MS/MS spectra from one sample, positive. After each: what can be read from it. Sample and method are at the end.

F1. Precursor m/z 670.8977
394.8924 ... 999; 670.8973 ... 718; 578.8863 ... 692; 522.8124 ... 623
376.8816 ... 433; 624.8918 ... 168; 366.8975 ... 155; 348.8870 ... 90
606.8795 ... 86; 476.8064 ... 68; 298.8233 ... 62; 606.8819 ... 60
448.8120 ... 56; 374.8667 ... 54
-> Likely inorganic or metal-containing ion. Confidence 0.80. CE 30.

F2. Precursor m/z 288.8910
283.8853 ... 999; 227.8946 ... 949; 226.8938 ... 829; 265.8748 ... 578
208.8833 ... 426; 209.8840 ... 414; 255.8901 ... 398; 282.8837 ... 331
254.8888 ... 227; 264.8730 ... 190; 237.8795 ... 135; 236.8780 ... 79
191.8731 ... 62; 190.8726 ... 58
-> Likely inorganic or metal-containing ion. Confidence 0.80. CE 30.

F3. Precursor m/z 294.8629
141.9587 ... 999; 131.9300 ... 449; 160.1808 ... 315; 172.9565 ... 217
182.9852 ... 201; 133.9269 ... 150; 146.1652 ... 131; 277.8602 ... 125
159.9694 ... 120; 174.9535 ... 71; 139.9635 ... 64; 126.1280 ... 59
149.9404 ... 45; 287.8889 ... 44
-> Likely inorganic or metal-containing ion. Confidence 0.65.

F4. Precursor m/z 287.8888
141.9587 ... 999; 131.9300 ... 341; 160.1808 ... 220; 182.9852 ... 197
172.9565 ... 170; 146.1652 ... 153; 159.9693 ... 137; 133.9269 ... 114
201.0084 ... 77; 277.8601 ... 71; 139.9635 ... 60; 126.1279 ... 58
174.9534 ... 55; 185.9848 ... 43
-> Likely inorganic or metal-containing ion. Confidence 0.65.

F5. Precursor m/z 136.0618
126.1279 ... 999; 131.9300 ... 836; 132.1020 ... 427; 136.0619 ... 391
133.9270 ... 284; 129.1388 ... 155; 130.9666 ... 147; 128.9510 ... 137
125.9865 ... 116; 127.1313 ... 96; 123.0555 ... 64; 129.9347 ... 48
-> Best ion formula, uncertain: C5H6N5+. Some main peaks are unassigned, so the spectrum may be mixed.

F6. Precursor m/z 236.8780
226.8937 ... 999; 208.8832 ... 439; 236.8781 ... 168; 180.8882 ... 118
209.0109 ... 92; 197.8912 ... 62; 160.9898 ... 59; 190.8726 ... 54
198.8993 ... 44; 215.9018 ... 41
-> Likely inorganic or metal-containing ion. Confidence 0.80. CE 30.

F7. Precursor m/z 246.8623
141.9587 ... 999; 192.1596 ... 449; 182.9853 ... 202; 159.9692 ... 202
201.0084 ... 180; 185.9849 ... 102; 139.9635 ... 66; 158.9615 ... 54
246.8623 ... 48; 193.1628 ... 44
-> Likely inorganic or metal-containing ion. A better scan would help confirm this. Confidence 0.78.

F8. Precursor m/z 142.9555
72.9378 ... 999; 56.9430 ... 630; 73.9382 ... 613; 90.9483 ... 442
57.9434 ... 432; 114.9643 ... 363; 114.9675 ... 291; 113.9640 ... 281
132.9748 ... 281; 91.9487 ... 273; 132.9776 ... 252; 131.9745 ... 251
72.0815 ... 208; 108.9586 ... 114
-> Likely inorganic or metal-containing ion. Confidence 0.80. CE 30.

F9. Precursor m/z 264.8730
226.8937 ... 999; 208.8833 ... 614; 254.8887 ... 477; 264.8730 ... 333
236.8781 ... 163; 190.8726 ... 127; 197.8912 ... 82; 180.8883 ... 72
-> Likely inorganic or metal-containing ion. Confidence 0.80. CE 30.

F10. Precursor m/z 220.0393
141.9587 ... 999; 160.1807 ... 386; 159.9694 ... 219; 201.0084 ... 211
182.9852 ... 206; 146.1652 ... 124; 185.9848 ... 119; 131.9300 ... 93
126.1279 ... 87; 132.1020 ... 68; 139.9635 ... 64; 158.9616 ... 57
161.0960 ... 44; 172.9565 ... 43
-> Likely iron adduct ion: FeC7H16O4+. Confidence 0.51.

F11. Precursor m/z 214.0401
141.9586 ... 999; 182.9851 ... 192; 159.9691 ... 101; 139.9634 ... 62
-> Likely inorganic or metal-containing ion. Confidence 0.80.

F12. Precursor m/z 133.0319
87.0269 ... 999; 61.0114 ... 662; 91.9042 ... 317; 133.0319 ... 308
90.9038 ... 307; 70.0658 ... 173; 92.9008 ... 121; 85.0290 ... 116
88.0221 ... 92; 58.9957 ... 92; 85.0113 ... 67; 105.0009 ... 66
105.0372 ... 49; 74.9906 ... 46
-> Neutral losses: CH2O2 to 87.0269, CH4S to 85.0290. Low-mass fragments fit 85.0290 C4H5O2+. CE 30.

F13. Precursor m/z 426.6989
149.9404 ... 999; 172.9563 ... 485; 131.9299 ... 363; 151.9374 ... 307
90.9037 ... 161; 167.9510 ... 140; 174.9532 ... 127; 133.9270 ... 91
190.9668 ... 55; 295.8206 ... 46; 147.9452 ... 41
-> Likely inorganic or metal-containing ion. Confidence 0.80. CE 30.

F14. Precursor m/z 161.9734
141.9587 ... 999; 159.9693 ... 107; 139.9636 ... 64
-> Likely inorganic or metal-containing ion. Confidence 0.65.

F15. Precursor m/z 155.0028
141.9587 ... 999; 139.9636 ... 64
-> Likely inorganic or metal-containing ion. Confidence 0.65.

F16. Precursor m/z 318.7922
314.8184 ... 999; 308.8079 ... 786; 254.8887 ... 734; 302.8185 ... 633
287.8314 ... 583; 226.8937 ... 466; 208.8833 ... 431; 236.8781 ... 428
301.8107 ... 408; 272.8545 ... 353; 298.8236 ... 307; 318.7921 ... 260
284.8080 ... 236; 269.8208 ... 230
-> Likely inorganic or metal-containing ion. Confidence 0.80. CE 30.

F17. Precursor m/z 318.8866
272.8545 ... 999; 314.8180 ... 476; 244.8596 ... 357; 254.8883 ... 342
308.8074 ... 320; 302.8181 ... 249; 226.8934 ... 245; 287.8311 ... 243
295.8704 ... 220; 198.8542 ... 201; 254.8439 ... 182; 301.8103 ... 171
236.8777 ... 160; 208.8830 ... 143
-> Likely inorganic or metal-containing ion. Confidence 0.80. CE 30.

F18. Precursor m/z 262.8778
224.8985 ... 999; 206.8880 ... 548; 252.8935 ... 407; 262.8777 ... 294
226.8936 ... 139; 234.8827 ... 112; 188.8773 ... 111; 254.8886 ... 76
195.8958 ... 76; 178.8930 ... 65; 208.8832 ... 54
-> Likely inorganic or metal-containing ion. Confidence 0.80. CE 30.

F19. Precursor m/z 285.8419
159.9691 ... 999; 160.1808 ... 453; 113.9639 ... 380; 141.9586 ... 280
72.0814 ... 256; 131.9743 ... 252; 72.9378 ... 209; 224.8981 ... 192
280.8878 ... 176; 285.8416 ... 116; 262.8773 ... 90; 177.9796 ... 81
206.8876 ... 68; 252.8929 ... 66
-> Likely inorganic or metal-containing ion. Confidence 0.80. CE 30.

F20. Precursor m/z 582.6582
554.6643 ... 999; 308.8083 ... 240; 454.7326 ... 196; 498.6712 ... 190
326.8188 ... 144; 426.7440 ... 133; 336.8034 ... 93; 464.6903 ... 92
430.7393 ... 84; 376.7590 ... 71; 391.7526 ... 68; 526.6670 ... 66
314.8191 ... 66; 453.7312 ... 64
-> Likely inorganic or metal-containing ion. Confidence 0.80. CE 30.

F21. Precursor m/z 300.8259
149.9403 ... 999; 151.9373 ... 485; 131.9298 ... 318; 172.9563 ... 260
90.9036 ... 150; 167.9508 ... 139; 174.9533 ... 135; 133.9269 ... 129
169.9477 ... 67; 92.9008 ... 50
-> Likely inorganic or metal-containing ion. Confidence 0.80. CE 30.

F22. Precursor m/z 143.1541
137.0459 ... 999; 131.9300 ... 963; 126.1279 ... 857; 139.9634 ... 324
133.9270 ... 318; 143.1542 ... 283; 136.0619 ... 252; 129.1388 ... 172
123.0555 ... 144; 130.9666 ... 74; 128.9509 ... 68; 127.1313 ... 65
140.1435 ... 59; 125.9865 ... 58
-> Best ion formula, uncertain: C8H19N2+. Another ion of the same compound would help confirm this.

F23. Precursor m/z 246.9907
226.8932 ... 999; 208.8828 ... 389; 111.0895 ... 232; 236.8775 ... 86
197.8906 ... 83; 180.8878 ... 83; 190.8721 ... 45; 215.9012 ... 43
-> Likely inorganic or metal-containing ion. Confidence 0.80. CE 30.

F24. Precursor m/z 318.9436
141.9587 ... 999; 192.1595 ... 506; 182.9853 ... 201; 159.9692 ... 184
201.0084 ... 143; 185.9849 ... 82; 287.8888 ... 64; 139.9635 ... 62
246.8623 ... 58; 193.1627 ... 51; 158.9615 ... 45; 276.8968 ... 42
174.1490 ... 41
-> Likely inorganic or metal-containing ion. Confidence 0.80.

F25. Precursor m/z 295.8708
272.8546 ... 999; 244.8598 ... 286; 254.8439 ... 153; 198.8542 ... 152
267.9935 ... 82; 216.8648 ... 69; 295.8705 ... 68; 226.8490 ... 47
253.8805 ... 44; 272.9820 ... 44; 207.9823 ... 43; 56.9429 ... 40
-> Likely inorganic or metal-containing ion. Confidence 0.80. CE 30.

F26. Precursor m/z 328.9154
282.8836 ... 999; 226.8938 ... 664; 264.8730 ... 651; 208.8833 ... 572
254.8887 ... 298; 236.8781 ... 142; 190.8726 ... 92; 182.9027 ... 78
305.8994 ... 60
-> Likely inorganic or metal-containing ion. Confidence 0.80. CE 30.

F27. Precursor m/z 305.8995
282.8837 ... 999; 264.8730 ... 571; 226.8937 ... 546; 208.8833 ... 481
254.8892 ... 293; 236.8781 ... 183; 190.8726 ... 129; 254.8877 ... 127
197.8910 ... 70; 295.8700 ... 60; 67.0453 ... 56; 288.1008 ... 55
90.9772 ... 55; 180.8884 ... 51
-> Likely inorganic or metal-containing ion. Confidence 0.80. CE 30.

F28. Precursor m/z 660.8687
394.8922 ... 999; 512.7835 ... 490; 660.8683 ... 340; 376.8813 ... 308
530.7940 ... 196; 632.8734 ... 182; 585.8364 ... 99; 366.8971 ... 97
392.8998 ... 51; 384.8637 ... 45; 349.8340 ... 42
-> Likely inorganic or metal-containing ion. Confidence 0.80. CE 30.

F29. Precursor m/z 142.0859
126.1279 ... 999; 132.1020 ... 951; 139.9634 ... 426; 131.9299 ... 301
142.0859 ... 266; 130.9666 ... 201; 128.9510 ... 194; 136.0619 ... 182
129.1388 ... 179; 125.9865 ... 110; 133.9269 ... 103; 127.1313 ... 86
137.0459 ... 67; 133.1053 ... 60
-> Best ion formula, uncertain: C7H12NO2+. A better scan would help confirm this.
